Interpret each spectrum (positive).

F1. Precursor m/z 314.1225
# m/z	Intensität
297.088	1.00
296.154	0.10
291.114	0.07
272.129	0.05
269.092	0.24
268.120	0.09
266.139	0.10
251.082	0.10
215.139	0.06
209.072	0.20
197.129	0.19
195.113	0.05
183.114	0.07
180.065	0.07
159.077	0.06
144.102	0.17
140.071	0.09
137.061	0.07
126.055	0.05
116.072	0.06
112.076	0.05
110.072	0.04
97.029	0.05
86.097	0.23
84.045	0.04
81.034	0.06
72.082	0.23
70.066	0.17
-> Small ions: 159.077 C6H11N2O3+, 144.102 C7H14NO2+, 140.071 C7H10NO2+, 137.061 C8H9O2+, 126.055 C6H8NO2+, 112.076 C6H10NO+, 86.097 C5H12N+, 81.034 C5H5O+, 72.082 C4H10N+, 70.066 C4H8N+. No confident formula. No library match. Retention 7.3 min.

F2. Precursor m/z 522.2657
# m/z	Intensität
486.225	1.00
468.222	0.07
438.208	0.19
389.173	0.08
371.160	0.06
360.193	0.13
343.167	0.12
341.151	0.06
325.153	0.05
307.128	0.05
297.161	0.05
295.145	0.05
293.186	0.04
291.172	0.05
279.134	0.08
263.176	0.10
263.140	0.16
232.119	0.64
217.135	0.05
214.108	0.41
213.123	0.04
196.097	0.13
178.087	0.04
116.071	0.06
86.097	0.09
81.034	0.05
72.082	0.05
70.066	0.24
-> Small ions: 116.071 C5H10NO2+, 86.097 C5H12N+, 70.066 C4H8N+. No confident formula. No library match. Retention 7.3 min.

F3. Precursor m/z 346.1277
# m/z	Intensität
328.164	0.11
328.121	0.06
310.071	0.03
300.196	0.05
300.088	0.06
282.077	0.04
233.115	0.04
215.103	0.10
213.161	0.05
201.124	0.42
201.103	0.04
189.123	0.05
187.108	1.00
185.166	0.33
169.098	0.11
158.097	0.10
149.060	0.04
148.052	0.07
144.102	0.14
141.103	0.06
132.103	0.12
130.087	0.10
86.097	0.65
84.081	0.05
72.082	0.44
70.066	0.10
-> Small ions: 169.098 C8H13N2O2+, 158.097 C11H12N+, 144.102 C7H14NO2+, 141.103 C7H13N2O+, 132.103 C6H14NO2+, 130.087 C6H12NO2+, 86.097 C5H12N+, 72.082 C4H10N+, 70.066 C4H8N+. No confident formula. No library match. Retention 7.3 min.

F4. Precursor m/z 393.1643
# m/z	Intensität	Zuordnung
393.163	0.42	precursor
375.158	0.13	C19H23N2O6+ (loss of H2O)
329.151	0.07	C18H21N2O4+ (loss of CH2O2 + H2O)
280.139	0.57
279.135	0.33	C14H19N2O4+
246.117	0.11
245.114	0.09	C10H17N2O5+
212.147	0.04
184.153	0.08
183.150	0.09	C10H19N2O+
182.081	0.06	C9H12NO3+
166.087	0.05	C9H12NO2+
156.077	0.07
149.060	0.27	C9H9O2+
144.102	0.06	C7H14NO2+
136.076	0.07	C8H10NO+
120.081	0.13	C8H10N+
116.071	0.09	C5H10NO2+
110.072	0.08
102.056	0.05	C4H8NO2+
97.029	0.05	C5H5O2+
86.097	0.24	C5H12N+
84.081	0.05	C5H10N+
84.045	0.06	C4H6NO+
81.034	0.05	C5H5O+
72.082	0.07	C4H10N+
71.069	0.15
70.066	1.00	C4H8N+
-> Tentative composition C19H25N2O7+. This scan alone may not settle the call. Confidence 0.59. Retention 7.3 min.

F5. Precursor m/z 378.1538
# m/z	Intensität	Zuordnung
378.158	1.00	precursor
360.146	0.59	C19H22NO6+ (loss of H2O)
314.208	0.12
288.123	0.10	C16H18NO4+ (loss of C3H6O3)
283.166	0.68
279.138	0.20
247.113	0.13	C18H15O+
246.114	0.36	C14H16NO3+
237.161	0.38
235.144	0.17
228.103	0.39	C14H14NO2+
215.139	0.11
210.092	0.11	C14H12NO+
209.165	0.22
178.087	0.22	C10H12NO2+
173.093	0.23
166.087	0.63	C9H12NO2+
144.102	0.11	C7H14NO2+
128.071	0.30	C6H10NO2+
120.082	0.14	C8H10N+
116.071	0.10	C5H10NO2+
111.045	0.10	C6H7O2+
110.072	0.10
96.045	0.16	C5H6NO+
86.097	0.24	C5H12N+
73.029	0.13	C3H5O2+
72.082	0.34	C4H10N+
70.066	0.40	C4H8N+
-> Tentative composition C19H24NO7+. This scan alone may not settle the call. Confidence 0.70. Retention 7.3 min.

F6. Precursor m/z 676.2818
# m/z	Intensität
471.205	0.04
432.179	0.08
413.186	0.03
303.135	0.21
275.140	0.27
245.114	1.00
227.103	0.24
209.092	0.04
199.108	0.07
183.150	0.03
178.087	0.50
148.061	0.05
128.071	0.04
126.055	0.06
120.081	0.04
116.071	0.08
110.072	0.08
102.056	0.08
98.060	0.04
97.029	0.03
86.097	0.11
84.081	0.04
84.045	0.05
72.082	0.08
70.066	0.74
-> Small ions: 126.055 C6H8NO2+, 116.071 C5H10NO2+, 110.072 C5H8N3+, 102.056 C4H8NO2+, 86.097 C5H12N+, 84.045 C4H6NO+, 72.082 C4H10N+, 70.066 C4H8N+. No confident formula. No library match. Retention 7.3 min.

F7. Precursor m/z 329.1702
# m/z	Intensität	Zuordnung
311.160	0.05
293.151	0.24	C15H21N2O4+ (loss of 2 H2O)
287.116	0.05
283.167	0.08	C14H23N2O4+ (loss of CH2O2)
231.172	0.05	C11H23N2O3+ (loss of C4H2O3)
230.159	1.00
229.155	0.47	C11H21N2O3+
216.143	0.08
215.139	0.05	C10H19N2O3+
213.160	0.06	C11H21N2O2+
198.132	0.07
197.129	0.07	C10H17N2O2+
194.118	0.05	C11H16NO2+
185.165	0.50	C10H21N2O+
185.129	0.30	C9H17N2O2+
184.153	0.09
183.150	0.06	C10H19N2O+
177.079	0.03
170.138	0.09
170.082	0.10	C8H12NO3+
169.134	0.08	C9H17N2O+
111.045	0.04
97.029	0.08	C5H5O2+
86.097	0.43	C5H12N+
73.085	0.04
72.082	0.34	C4H10N+
71.069	0.15
70.066	0.55	C4H8N+
-> Tentative composition C15H25N2O6+. This scan alone may not settle the call. Confidence 0.80. Retention 7.3 min.

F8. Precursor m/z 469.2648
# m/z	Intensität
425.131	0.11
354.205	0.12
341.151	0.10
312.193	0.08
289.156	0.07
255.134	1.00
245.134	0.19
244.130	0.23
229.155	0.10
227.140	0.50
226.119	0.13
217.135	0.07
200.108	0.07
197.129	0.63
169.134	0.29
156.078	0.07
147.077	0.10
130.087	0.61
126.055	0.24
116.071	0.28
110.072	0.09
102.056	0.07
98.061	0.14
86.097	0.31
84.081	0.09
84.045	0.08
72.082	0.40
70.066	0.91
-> Small ions: 169.134 C9H17N2O+, 156.078 C6H10N3O2+, 147.077 C5H11N2O3+, 130.087 C6H12NO2+, 126.055 C6H8NO2+, 116.071 C5H10NO2+, 110.072 C5H8N3+, 102.056 C4H8NO2+, 98.061 C5H8NO+, 86.097 C5H12N+, 84.081 C5H10N+, 84.045 C4H6NO+, 72.082 C4H10N+, 70.066 C4H8N+. Candidate ion formulas, none certain: C22H37N4O7+, score 0.10. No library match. Retention 7.3 min.

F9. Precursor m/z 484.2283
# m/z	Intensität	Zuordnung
466.158	0.09
448.156	0.08
350.173	0.25	C17H24N3O5+
275.137	0.09
267.107	0.07
245.111	0.11
235.120	0.34
220.061	0.42	C11H10NO4+
214.127	0.07
213.124	0.16	C10H17N2O3+
209.090	0.09
197.128	0.19	C10H17N2O2+
192.066	0.26	C10H10NO3+
156.077	0.07	C6H10N3O2+
144.101	0.08
132.101	0.07
130.086	0.07
120.081	0.67	C8H10N+
116.071	0.95	C5H10NO2+
111.044	0.09
110.072	0.20	C5H8N3+
102.055	0.10	C4H8NO2+
97.028	0.09	C5H5O2+
86.097	0.41	C5H12N+
84.045	0.14	C4H6NO+
81.034	0.09	C5H5O+
72.082	0.17	C4H10N+
70.066	1.00	C4H8N+
-> Tentative composition C22H34N3O9+. Confidence 0.53. Retention 7.3 min.

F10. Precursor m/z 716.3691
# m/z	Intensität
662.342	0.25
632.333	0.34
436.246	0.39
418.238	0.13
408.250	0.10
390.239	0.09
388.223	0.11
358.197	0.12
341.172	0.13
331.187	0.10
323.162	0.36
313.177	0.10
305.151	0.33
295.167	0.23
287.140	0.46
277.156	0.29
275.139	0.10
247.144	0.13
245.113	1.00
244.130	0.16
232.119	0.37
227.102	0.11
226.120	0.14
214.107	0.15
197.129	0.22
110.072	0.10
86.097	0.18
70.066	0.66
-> Mass differences fit 3 H2O to 662.342. Small ions: 110.072 C5H8N3+, 86.097 C5H12N+, 70.066 C4H8N+. No confident formula. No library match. Retention 7.3 min.

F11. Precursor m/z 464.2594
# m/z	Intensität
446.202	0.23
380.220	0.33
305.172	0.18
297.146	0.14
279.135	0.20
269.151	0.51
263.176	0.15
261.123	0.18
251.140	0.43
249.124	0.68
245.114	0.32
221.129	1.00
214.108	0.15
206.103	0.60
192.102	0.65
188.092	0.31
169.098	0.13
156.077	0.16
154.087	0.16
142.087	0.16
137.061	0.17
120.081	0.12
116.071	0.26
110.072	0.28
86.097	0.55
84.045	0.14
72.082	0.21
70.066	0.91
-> Small ions: 169.098 C8H13N2O2+, 156.077 C6H10N3O2+, 142.087 C7H12NO2+, 137.061 C8H9O2+, 120.081 C8H10N+, 116.071 C5H10NO2+, 110.072 C5H8N3+, 86.097 C5H12N+, 84.045 C4H6NO+, 70.066 C4H8N+. Candidate ion formulas, none certain: C20H38N3O9+, score 0.13. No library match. Retention 7.3 min.

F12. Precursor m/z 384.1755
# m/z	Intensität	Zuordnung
366.151	0.11
295.131	0.12	C14H19N2O5+ (loss of C3H7NO2)
281.151	0.71	C14H21N2O4+
271.088	0.09
267.135	0.33	C13H19N2O4+
241.153	0.11
239.140	0.17	C12H19N2O3+
227.140	0.32	C11H19N2O3+
213.124	1.00	C10H17N2O3+
196.061	0.25	C9H10NO4+
192.065	0.10
177.055	0.27	C10H9O3+
168.066	0.55	C8H10NO3+
152.034	0.19	C7H6NO3+
144.102	0.61	C7H14NO2+
142.122	0.10
130.087	0.14	C6H12NO2+
128.071	0.94	C6H10NO2+
126.055	0.15	C6H8NO2+
116.071	0.22	C5H10NO2+
110.072	0.12	C5H8N3+
109.028	0.09	C6H5O2+
98.061	0.13	C5H8NO+
86.097	0.30	C5H12N+
84.044	0.11	C4H6NO+
81.034	0.18	C5H5O+
72.082	0.16	C4H10N+
70.066	0.80	C4H8N+
-> Ion C17H26N3O7+, likely [M+H]+ of C17H25N3O7; structure open. Confidence 0.82. Retention 7.3 min.

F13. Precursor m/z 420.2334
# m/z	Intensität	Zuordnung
402.168	0.17
402.109	0.20
342.139	0.10
337.176	0.09
317.089	0.06
303.155	0.06
289.155	0.08	C16H21N2O3+
288.126	0.09
287.102	0.07
277.192	0.80	C16H25N2O2+
277.118	0.06
275.160	0.55	C12H23N2O5+
259.107	0.12
257.150	0.08	C12H21N2O4+
211.143	0.07
193.085	0.06
189.087	0.16	C7H13N2O4+
174.113	0.08	C8H16NO3+
164.107	0.34	C10H14NO+
162.077	1.00	C6H12NO4+
149.060	0.07	C9H9O2+
120.081	0.07	C8H10N+
116.071	0.11	C5H10NO2+
110.072	0.09	C5H8N3+
86.097	0.30	C5H12N+
81.034	0.07	C5H5O+
72.082	0.11	C4H10N+
70.066	0.31	C4H8N+
-> Tentative composition C18H34N3O8+. This ion alone may not settle the call. Confidence 0.89. Retention 7.3 min.

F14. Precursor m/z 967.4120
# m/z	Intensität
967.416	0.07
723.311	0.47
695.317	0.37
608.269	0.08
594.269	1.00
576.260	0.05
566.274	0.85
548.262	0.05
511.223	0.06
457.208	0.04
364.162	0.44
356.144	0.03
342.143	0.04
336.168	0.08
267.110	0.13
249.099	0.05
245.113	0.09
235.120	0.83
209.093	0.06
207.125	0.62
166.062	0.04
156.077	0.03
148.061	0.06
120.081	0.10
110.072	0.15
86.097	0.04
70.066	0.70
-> Small ions: 148.061 C5H10NO4+, 120.081 C8H10N+, 110.072 C5H8N3+, 70.066 C4H8N+. No confident formula. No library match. Retention 7.3 min.

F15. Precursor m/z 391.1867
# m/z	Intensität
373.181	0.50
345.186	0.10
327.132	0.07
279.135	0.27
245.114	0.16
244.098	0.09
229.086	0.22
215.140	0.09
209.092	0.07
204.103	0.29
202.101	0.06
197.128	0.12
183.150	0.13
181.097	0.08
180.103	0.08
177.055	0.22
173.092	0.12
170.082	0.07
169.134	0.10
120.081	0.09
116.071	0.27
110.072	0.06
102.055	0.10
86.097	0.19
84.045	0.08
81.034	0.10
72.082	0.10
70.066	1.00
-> Small ions: 173.092 C7H13N2O3+, 170.082 C8H12NO3+, 169.134 C9H17N2O+, 120.081 C8H10N+, 116.071 C5H10NO2+, 110.072 C5H8N3+, 102.055 C4H8NO2+, 86.097 C5H12N+, 84.045 C4H6NO+, 81.034 C5H5O+, 72.082 C4H10N+, 70.066 C4H8N+. No confident formula. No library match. Retention 7.3 min.

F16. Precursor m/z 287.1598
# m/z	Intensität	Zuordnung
270.114	0.09
269.129	0.26
269.093	0.30
264.122	0.06
259.144	0.27
259.108	0.71
227.103	0.06	C10H15N2O4+ (loss of C3H8O)
223.109	0.06	C11H15N2O3+ (loss of C2H8O2)
199.109	0.08	C9H15N2O3+ (loss of C4H8O2)
197.093	0.16	C9H13N2O3+ (loss of C4H10O2)
193.086	0.66	C11H13O3+ (loss of C2H10N2O2)
189.124	0.08	C8H17N2O3+ (loss of C5H6O2)
170.118	0.22	C9H16NO2+
158.097	0.42	C11H12N+
152.107	0.06	C9H14NO+
146.082	0.18	C6H12NO3+
132.102	0.06	C6H14NO2+
130.087	0.10	C6H12NO2+
128.071	0.05	C6H10NO2+
116.071	0.18	C5H10NO2+
100.076	0.07	C5H10NO+
99.045	0.15	C5H7O2+
87.101	0.05
86.097	0.35	C5H12N+
84.081	0.06	C5H10N+
81.034	0.11	C5H5O+
72.082	1.00	C4H10N+
70.066	0.28	C4H8N+
-> Tentative composition C13H23N2O5+. Confidence 0.53. Retention 7.3 min.

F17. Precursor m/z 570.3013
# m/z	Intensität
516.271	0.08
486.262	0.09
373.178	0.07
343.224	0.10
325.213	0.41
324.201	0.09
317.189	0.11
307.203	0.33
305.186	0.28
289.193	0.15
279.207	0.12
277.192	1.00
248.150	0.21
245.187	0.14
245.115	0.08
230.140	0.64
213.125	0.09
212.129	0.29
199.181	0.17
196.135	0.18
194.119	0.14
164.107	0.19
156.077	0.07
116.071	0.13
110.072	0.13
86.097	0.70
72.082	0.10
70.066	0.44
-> Small ions: 156.077 C6H10N3O2+, 116.071 C5H10NO2+, 110.072 C5H8N3+, 86.097 C5H12N+, 70.066 C4H8N+. Candidate ion formulas, none certain: C27H44N3O10+, score 0.11. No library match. Retention 7.3 min.

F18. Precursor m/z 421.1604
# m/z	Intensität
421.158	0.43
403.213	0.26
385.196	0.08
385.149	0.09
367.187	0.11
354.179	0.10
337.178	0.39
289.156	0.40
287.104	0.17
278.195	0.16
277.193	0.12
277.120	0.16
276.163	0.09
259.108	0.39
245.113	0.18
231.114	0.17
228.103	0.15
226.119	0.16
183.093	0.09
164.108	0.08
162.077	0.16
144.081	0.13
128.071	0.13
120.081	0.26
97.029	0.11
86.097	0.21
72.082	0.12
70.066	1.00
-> Mass differences fit C6H10O5 to 259.108. Candidate ion formulas, none certain: C20H25N2O8+, score 0.60. Top candidate: [M+H]+ of C20H24N2O8. If C20H25N2O8+: assigned ions: 337.178 C17H25N2O5+, 289.156 C16H21N2O3+, 287.104 C15H15N2O4+, 277.120 C14H17N2O4+, 259.108 C14H15N2O3+, 245.113 C10H17N2O5+, 231.114 C13H15N2O2+, 228.103 C14H14NO2+, 183.093 C12H11N2+, 164.108 C10H14NO+, 162.077 C6H12NO4+, 144.081 C10H10N+, 128.071 C6H10NO2+, 120.081 C8H10N+, 97.029 C5H5O2+, 86.097 C5H12N+, 72.082 C4H10N+, 70.066 C4H8N+. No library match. Retention 7.3 min.

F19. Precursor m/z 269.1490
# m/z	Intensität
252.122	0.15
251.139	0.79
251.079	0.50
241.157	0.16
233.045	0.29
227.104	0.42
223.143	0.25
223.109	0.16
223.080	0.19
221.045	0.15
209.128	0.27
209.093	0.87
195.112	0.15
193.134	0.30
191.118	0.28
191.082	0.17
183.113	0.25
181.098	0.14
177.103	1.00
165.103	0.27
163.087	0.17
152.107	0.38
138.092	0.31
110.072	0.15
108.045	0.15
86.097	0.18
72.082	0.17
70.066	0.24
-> Mass differences fit H2O to 251.139, C3H6 to 227.104, C2H6O to 223.109. Small ions: 165.103 C9H13N2O+, 152.107 C9H14NO+, 138.092 C8H12NO+, 110.072 C5H8N3+, 108.045 C6H6NO+, 86.097 C5H12N+, 72.082 C4H10N+, 70.066 C4H8N+. No confident formula. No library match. Retention 7.3 min.

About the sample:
Source given for the study: cereal vinegar sediment (food)
Mass spectrometer: Q Exactive HF-X
Extract: 80% methanol
Material: cereal vinegar sediment
Method: positive mode, HSS T3, Q Exactive HF-X
Project: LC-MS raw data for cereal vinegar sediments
Keywords: cereal vinegar sediment, LC-MS
